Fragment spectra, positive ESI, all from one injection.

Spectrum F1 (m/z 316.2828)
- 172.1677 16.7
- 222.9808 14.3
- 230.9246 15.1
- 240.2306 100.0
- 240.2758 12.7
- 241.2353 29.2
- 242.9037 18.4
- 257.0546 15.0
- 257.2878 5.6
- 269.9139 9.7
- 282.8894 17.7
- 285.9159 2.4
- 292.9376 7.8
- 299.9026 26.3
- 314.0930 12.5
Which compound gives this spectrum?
Ion formula probably C18H38NO3+. This scan alone may not settle the call. RT 350 s.

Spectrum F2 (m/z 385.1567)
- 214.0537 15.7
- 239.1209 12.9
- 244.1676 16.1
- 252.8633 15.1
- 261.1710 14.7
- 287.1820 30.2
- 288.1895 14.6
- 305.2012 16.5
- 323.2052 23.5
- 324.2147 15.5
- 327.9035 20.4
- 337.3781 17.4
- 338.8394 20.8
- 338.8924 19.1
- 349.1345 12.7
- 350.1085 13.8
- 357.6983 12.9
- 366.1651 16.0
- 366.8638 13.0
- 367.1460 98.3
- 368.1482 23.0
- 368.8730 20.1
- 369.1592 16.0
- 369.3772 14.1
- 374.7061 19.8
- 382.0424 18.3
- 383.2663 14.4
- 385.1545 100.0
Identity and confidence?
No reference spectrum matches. Formula: undetermined. Precursor loses H2O to 367.1460, 2 H2O to 349.1345, SO3 to 305.2012, H3PO4 to 287.1820. RT 351 s.

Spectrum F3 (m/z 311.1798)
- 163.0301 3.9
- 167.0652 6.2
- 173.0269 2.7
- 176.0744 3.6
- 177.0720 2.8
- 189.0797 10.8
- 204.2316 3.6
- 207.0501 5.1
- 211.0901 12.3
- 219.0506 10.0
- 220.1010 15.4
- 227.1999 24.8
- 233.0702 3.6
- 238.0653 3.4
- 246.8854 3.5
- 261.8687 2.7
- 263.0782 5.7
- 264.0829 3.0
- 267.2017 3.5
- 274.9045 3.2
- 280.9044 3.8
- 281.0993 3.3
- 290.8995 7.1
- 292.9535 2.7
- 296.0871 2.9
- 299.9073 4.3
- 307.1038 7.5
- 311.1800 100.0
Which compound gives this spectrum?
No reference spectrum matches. Formula candidates: C16H27N2O2S+ (44% of fragment height). RT 358 s.

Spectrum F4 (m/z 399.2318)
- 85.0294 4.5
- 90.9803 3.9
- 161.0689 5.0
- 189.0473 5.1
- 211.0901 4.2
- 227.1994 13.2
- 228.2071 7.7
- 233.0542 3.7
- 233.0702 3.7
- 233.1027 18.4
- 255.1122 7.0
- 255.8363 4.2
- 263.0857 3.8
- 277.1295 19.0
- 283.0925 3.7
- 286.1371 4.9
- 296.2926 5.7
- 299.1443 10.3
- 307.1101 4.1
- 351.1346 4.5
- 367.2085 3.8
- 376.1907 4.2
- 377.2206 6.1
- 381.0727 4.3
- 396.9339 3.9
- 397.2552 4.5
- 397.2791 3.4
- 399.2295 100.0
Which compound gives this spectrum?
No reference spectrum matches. Formula: undetermined. Precursor loses CH4O to 367.2085. Small ions: 85.0294 C4H5O2+. RT 360 s.

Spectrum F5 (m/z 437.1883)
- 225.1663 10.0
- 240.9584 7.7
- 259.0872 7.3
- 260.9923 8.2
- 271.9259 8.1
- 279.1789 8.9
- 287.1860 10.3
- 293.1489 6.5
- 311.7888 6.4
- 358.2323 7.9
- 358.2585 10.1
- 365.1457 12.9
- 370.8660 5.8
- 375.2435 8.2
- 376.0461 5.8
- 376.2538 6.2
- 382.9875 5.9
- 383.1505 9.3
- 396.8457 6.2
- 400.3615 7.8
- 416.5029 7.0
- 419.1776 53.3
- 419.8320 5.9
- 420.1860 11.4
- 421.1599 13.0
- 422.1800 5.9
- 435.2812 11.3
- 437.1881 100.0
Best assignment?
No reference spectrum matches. Formula candidates: C16H29N4O10+ (50% of fragment height); C18H34N2O6PS+ (60% of fragment height). Precursor loses H2O to 419.1776. RT 369 s.

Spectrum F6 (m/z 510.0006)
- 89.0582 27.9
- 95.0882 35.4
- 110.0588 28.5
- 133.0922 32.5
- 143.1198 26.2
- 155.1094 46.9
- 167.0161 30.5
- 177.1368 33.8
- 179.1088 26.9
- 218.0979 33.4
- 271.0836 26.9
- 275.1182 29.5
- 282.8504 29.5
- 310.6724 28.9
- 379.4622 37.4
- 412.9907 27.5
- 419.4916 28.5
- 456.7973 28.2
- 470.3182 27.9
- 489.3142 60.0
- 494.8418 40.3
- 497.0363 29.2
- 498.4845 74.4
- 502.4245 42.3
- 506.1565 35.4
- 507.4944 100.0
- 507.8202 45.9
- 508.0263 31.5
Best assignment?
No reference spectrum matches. Formula: undetermined. Small ions: 143.1198 C7H15N2O+, 89.0582 C4H9O2+. RT 370 s.

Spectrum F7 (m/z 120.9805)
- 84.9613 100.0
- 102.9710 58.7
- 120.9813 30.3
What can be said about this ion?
Likely inorganic or metal-containing ion. This scan alone may not settle the call. Estimated probability 0.77. RT 373 s.

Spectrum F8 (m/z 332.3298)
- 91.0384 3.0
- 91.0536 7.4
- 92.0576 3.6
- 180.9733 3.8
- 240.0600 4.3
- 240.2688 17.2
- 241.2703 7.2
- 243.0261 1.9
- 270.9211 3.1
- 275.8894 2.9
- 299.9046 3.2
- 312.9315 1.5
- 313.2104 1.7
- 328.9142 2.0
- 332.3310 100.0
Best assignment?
Ion formula C23H42N+; adduct and structure open. This scan alone may not settle the call. RT 375 s.

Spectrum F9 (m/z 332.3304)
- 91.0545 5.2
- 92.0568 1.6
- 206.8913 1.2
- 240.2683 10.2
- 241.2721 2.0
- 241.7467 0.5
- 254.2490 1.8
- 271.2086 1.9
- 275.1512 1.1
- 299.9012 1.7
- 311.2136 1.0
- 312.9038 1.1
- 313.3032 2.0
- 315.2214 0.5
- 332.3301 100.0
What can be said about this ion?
Ion formula C23H42N+; adduct and structure open. This scan alone may not settle the call. RT 376 s.

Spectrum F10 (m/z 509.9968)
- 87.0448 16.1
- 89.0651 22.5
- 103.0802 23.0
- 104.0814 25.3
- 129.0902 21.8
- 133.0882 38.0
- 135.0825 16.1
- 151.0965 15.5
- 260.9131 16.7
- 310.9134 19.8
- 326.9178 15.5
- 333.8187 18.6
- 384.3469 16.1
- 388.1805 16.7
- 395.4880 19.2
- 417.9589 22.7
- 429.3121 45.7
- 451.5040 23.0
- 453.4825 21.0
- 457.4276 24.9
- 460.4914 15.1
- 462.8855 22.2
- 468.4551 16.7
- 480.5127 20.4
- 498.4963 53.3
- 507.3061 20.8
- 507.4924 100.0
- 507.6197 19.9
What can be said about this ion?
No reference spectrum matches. Formula: undetermined. Small ions: 104.0814 C3H10N3O+, 87.0448 C4H7O2+. RT 377 s.

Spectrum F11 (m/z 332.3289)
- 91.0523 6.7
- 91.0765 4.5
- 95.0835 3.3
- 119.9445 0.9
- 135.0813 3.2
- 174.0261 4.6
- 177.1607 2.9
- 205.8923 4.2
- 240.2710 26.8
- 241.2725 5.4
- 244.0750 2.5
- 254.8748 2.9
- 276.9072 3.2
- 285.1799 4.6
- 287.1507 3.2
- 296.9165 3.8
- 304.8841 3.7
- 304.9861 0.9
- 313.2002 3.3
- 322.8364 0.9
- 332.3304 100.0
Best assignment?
Tentatively Benzyl-dimethyl-tetradecylammonium, CCCCCCCCCCCCCC[N+](C)(C)Cc1ccccc1 or a related isomer (C23H42N, [M]+). RT 378 s.

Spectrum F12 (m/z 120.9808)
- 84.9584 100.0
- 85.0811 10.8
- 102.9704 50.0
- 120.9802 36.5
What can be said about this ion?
Likely inorganic or metal-containing ion. This scan alone may not settle the call. Estimated probability 0.58. RT 381 s.

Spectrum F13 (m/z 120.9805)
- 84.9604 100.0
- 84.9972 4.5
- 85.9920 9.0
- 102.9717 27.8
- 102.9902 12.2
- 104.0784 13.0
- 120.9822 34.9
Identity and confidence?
Likely inorganic or metal-containing ion. This scan alone may not settle the call. Estimated probability 0.76. RT 382 s.

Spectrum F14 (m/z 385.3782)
- 95.0843 2.7
- 148.0611 3.5
- 181.0477 3.5
- 193.0531 3.4
- 221.9202 3.7
- 224.0665 5.7
- 255.1292 2.7
- 287.0820 3.2
- 287.3374 3.0
- 303.1871 3.1
- 311.3134 2.6
- 318.8722 6.7
- 324.3263 100.0 = C21H42NO+
- 325.2338 5.5
- 325.3315 21.5
- 326.3277 3.5
- 329.1906 4.3
- 329.8868 2.6
- 338.8872 3.5
- 343.0489 4.9
- 351.8510 2.4
- 353.8030 2.1
- 368.7920 2.1
- 368.8773 8.0
- 369.3694 2.6
- 375.8850 2.6
- 383.3059 4.9
- 385.3793 66.8 = C23H49N2O2+ (precursor)
What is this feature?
C23H49N2O2+; most likely C23H48N2O2 as [M+H]+. No structure assigned. This scan alone may not settle the call. Estimated probability 0.71. RT 386 s.
Possible structures for C23H48N2O2 [M+H]+ (probability): N,N-dimethyl-3-(octadecanoylamino)propan-1-amine oxide, CCCCCCCCCCCCCCCCCC(=O)NCCC[N+](C)(C)[O-], p=0.31; other, p=0.69

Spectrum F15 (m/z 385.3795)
- 148.0552 2.8
- 228.0956 3.7
- 269.9089 3.0
- 276.0974 2.4
- 291.9001 4.4
- 294.8878 4.6
- 322.8417 2.7
- 324.2854 4.6
- 324.3271 100.0 = C21H42NO+
- 324.3742 3.8
- 325.2333 3.5
- 325.3306 25.3
- 326.3319 3.0
- 330.8813 4.8
- 333.8067 7.8
- 336.8884 3.4
- 353.2006 3.1
- 362.2968 4.5
- 365.8604 5.5
- 368.8819 10.4
- 371.8829 5.2
- 376.7658 2.8
- 377.2045 4.5
- 377.8782 4.9
- 385.3784 71.4 = C23H49N2O2+ (precursor)
Annotation?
C23H49N2O2+; most likely C23H48N2O2 as [M+H]+. No structure assigned. This scan alone may not settle the call. Estimated probability 0.71. RT 387 s.
Possible structures for C23H48N2O2 [M+H]+ (probability): N,N-dimethyl-3-(octadecanoylamino)propan-1-amine oxide, CCCCCCCCCCCCCCCCCC(=O)NCCC[N+](C)(C)[O-], p=0.31; other, p=0.69

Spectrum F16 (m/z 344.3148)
- 266.1347 2.1
- 268.1295 2.3
- 268.2619 100.0 = C17H34NO+
- 269.2700 18.9
- 269.3304 2.1
- 270.2834 2.1
- 272.8864 2.3
- 306.9003 2.2
- 307.9100 3.3
- 322.8771 2.6
- 326.3041 2.2
- 336.8839 2.8
- 344.3187 25.6 = C20H42NO3+ (precursor)
What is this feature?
Ion formula probably C20H42NO3+. This scan alone may not settle the call. Estimated probability 0.72. RT 389 s.

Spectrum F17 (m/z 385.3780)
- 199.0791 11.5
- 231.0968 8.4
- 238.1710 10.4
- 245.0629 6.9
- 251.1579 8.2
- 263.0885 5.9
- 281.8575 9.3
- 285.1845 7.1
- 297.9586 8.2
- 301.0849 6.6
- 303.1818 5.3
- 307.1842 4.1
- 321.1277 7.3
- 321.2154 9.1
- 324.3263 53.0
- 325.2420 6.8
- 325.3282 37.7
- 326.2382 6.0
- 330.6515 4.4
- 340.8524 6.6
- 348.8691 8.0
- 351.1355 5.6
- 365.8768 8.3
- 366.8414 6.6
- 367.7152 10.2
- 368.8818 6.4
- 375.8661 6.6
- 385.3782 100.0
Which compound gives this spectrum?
Ion formula probably C23H49N2O2+. This scan alone may not settle the call. RT 389 s.

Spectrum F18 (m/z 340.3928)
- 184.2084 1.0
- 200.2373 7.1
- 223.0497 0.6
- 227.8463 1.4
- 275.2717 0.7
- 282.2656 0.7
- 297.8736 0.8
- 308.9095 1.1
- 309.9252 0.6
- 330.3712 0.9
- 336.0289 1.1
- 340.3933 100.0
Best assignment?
Ion formula probably C23H50N+. This scan alone may not settle the call. RT 399 s.

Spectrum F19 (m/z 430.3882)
- 85.0307 3.6
- 171.0140 1.7
- 249.1094 1.7
- 263.9390 3.5
- 297.6732 2.1
- 298.2681 2.3
- 310.3075 2.5
- 311.2948 77.3 = C20H39O2+
- 312.2994 18.0
- 332.8438 2.5
- 334.8538 2.9
- 341.8870 3.3
- 372.9503 3.6
- 374.3474 1.8
- 386.8897 3.0
- 391.9036 1.8
- 407.8626 1.6
- 410.0551 2.1
- 419.3692 3.0
- 428.3820 3.5
- 428.7325 1.9
- 430.3909 100.0 = C25H52NO4+ (precursor)
Annotation?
Ion formula probably C25H52NO4+. This scan alone may not settle the call. Estimated probability 0.81. RT 402 s.

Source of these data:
Organism or sample type: Homo sapiens
Acquired on: maXis
Sample metadata: material: facial skin swab; extract: ethanol-water 1:1; clinical group: healthy; method: C18 reverse phase, ESI positive, maXis
Project: Shiseido skin samples
Keywords: skin, beauty products
Repository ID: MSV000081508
